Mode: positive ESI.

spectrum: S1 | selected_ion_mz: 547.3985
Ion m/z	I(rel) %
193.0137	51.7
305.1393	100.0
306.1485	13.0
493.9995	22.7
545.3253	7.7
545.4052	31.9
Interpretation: The ion is C33H55O6+. This scan alone may not settle the call. Retention time: 683 s.

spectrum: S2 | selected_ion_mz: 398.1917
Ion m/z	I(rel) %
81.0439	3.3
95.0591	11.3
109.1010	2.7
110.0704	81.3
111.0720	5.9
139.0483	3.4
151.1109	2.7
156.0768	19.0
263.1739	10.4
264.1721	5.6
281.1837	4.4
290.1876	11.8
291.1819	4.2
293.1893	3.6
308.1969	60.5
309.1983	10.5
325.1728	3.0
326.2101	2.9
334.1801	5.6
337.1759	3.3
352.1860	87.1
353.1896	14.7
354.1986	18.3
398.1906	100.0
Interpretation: Likely formula C18H27N3O7 ([M+H]+, ion C18H28N3O7+). Retention time: 175 s.
Peak assignments: 95.0591: C5H7N2+; 110.0704: C5H8N3+; 156.0768: C6H10N3O2+; 263.1739: C15H23N2O2+; 281.1837: C15H25N2O3+; 308.1969: C16H26N3O3+ (loss of C2H2O4); 352.1860: C17H26N3O5+ (loss of CH2O2); 398.1906: C18H28N3O7+ precursor
Possible structures for C18H27N3O7 [M+H]+ (probability): O=C(CCCCCCCCC(C(=O)O)C(=O)O)NC(Cc1cnc[nH]1)C(=O)O (in silico) 0.17; none of these 0.83

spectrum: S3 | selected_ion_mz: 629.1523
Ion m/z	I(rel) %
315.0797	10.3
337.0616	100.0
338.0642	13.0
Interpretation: No confident formula. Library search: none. Retention time: 18 s.

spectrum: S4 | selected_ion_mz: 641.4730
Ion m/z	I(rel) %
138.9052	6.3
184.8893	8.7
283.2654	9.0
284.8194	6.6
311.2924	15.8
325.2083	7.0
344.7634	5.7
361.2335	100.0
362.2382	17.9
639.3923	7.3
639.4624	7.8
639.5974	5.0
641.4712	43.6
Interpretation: Candidate ion formulas, none certain: C35H65N2O8+ 0.15. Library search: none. Retention time: 592 s.

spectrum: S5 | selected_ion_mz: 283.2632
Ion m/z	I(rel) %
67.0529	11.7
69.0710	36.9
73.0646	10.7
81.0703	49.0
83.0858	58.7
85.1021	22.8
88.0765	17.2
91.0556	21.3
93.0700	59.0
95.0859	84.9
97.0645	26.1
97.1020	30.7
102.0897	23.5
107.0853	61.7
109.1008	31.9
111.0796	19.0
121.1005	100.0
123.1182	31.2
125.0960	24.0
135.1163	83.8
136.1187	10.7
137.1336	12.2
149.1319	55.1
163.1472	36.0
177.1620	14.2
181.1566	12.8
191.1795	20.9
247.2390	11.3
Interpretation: Likely formula C18H34O2 ([M+H]+, ion C18H35O2+). Retention time: 544 s.
Peak assignments: 73.0646: C4H9O+; 81.0703: C6H9+; 83.0858: C6H11+; 93.0700: C7H9+; 95.0859: C7H11+; 97.0645: C6H9O+; 107.0853: C8H11+; 109.1008: C8H13+; 111.0796: C7H11O+; 121.1005: C9H13+; 125.0960: C8H13O+; 135.1163: C10H15+; 149.1319: C11H17+

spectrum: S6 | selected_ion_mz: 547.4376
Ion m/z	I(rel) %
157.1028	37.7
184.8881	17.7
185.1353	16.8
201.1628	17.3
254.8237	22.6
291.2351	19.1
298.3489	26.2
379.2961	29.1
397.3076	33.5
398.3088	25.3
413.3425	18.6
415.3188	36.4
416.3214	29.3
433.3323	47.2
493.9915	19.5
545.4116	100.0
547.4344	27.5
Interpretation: Tentative composition C34H59O5+. This scan alone may not settle the call. Much of the strong signal is not assigned to this ion. Retention time: 569 s.

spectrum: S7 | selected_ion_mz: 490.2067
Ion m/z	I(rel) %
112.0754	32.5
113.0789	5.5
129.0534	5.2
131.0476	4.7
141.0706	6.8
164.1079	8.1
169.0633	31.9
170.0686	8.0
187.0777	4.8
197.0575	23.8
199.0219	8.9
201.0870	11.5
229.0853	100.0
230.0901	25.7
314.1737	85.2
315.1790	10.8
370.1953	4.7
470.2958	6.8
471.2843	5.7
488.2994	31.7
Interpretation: Likely formula C25H31NO9 ([M+H]+, ion C25H32NO9+). Retention time: 322 s.
Peak assignments: 112.0754: C6H10NO+; 129.0534: C6H9O3+; 169.0633: C12H9O+; 199.0219: C8H7O6+; 229.0853: C14H13O3+; 314.1737: C19H24NO3+
Possible structures for C25H31NO9 [M+H]+ (probability): COc1cc(C=CC=CC=CC(=O)N2CCCCC2)ccc1OC1OC(C(=O)O)C(O)C(O)C1O (in silico) 0.15; none of these 0.85

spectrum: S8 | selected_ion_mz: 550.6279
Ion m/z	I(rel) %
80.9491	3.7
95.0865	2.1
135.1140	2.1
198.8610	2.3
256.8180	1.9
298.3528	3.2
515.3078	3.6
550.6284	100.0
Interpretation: Tentative composition C38H80N+. Retention time: 556 s.

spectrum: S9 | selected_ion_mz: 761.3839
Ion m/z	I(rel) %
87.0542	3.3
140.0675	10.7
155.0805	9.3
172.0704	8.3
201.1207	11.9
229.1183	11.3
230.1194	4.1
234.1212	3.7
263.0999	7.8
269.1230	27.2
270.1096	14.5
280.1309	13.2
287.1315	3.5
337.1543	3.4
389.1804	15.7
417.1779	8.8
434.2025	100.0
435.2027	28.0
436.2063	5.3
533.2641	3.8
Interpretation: Tentative composition C35H53N8O11+. Class: Carboxylic acids and derivatives. Retention time: 249 s.
Peak assignments: 155.0805: C7H11N2O2+; 172.0704: C6H10N3O3+; 263.0999: C9H11N8O2+; 270.1096: C12H12N7O+
Possible structures for C35H52N8O11 [M+H]+ (probability): CCC(C)C(NC(=O)C(N)CC(=O)O)C(=O)NC(C(=O)N1CCCC1C(=O)NCC(=O)NC(CC(N)=O)C(=O)NC(Cc1ccccc1)C(=O)O)C(C)C (in silico) 0.10; none of these 0.90

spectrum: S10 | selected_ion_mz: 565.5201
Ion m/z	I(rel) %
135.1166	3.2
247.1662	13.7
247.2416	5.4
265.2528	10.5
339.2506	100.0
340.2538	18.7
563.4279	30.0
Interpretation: Tentative composition C36H69O4+. Retention time: 545 s.
Peak assignments: 247.2416: C18H31+; 265.2528: C18H33O+; 339.2506: C20H35O4+

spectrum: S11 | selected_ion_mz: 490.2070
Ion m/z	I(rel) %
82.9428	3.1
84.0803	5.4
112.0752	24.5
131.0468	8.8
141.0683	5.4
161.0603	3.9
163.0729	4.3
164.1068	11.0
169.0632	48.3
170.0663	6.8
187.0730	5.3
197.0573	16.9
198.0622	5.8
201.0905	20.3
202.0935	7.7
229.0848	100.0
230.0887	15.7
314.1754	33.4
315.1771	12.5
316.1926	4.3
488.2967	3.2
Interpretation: Likely formula C25H31NO9 ([M+H]+, ion C25H32NO9+). Class: Organooxygen compounds. Retention time: 298 s.
Peak assignments: 84.0803: C5H10N+; 112.0752: C6H10NO+; 164.1068: C10H14NO+; 169.0632: C12H9O+; 201.0905: C13H13O2+; 229.0848: C14H13O3+; 314.1754: C19H24NO3+
Possible structures for C25H31NO9 [M+H]+ (probability): COc1cc(C=CC=CC=CC(=O)N2CCCCC2)ccc1OC1OC(C(=O)O)C(O)C(O)C1O (in silico) 0.15; none of these 0.85

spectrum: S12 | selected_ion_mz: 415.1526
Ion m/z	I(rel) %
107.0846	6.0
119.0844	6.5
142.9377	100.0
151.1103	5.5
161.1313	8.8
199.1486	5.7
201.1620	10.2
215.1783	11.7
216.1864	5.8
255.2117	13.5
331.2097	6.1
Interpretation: Fragments with one fitting formula: 161.1313 C12H17+, 119.0844 C9H11+, 107.0846 C8H11+. No confident formula. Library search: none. Retention time: 315 s.

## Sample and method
Species: Homo sapiens
MS platform: maXis
Preparation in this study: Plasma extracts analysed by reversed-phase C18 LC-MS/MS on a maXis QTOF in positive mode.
Material: blood plasma
Method: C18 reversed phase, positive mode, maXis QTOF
Study: ONR - Human-Plasma - QTOF
MassIVE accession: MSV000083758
